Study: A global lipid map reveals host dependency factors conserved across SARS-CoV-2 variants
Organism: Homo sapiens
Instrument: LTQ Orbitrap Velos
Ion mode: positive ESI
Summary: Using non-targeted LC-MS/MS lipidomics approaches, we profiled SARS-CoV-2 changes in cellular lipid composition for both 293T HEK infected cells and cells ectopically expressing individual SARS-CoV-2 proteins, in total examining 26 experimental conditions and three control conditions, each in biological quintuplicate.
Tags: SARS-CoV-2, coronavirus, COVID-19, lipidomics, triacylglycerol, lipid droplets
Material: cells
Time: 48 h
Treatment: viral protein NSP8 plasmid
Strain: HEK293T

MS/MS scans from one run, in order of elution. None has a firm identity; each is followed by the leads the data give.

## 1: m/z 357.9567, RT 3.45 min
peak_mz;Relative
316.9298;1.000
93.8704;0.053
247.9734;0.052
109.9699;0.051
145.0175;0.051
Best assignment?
Likely inorganic or metal-containing ion. Estimated probability 0.65.

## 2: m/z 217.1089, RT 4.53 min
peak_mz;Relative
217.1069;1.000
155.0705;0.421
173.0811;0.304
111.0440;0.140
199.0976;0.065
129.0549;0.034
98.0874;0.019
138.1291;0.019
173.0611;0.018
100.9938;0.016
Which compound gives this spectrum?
Neutral losses: H2O to 199.0976. Small ions: 173.0811 C8H13O4+, 155.0705 C8H11O3+, 129.0549 C6H9O3+, 111.0440 C6H7O2+. No formula scored well. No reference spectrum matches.

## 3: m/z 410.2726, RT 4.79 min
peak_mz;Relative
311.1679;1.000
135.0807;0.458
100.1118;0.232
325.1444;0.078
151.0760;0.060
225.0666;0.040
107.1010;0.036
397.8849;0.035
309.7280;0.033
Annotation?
Ranked ion formulas (unconfirmed): C23H40NO3S+, score 0.75. If right, neutral C23H39NO3S, [M+H]+. Assuming C23H40NO3S+: main product ions: 311.1679 C17H27O3S+, 151.0760 C9H11O2+, 135.0807 C9H11O+, 100.1118 C6H14N+. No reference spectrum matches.

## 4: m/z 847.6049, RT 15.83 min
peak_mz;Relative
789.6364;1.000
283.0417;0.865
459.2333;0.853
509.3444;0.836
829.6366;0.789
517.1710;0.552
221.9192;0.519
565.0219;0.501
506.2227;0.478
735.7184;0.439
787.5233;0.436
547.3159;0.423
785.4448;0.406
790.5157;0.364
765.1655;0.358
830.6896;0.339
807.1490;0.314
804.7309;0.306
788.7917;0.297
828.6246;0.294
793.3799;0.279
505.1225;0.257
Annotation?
Tentative composition C48H83N2O10+. Some main peaks are unassigned, so the spectrum may be mixed.

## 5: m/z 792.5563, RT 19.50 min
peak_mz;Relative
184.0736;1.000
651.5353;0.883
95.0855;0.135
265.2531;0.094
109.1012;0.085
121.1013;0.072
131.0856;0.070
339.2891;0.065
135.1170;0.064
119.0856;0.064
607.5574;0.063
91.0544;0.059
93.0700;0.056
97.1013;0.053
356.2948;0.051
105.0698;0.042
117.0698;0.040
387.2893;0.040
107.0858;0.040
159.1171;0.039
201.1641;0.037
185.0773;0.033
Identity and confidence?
Tentative composition C45H79NO8P+. A better scan would help confirm this. Estimated probability 0.81.
Assigned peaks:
  91.0544 = C7H7+
  93.0700 = C7H9+
  95.0855 = C7H11+
  97.1013 = C7H13+
  105.0698 = C8H9+
  109.1012 = C8H13+
  119.0856 = C9H11+
  121.1013 = C9H13+
  131.0856 = C10H11+
  135.1170 = C10H15+
  184.0736 = C5H15NO4P+
  265.2531 = C18H33O+
  339.2891 = C21H39O3+
  356.2948 = C24H38NO+
  651.5353 = C43H71O4+

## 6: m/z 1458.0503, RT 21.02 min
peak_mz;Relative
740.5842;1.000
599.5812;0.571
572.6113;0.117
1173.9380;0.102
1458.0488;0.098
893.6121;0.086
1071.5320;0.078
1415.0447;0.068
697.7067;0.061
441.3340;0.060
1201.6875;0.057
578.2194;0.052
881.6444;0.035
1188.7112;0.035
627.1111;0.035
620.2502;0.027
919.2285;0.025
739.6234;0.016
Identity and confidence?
Tentative composition C78H152N2NaO16P2+. Another ion of the same compound would help confirm this. Some main peaks are unassigned, so the spectrum may be mixed.

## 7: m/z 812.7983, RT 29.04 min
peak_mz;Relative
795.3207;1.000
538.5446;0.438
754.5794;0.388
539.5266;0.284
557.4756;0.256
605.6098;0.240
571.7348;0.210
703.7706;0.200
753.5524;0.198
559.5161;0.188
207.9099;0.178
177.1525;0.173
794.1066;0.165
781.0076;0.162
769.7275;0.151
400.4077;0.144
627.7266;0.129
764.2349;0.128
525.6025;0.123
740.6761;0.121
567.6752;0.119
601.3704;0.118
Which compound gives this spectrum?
Tentative composition C51H104NO5+. The selected precursor is its M+2 isotope peak.
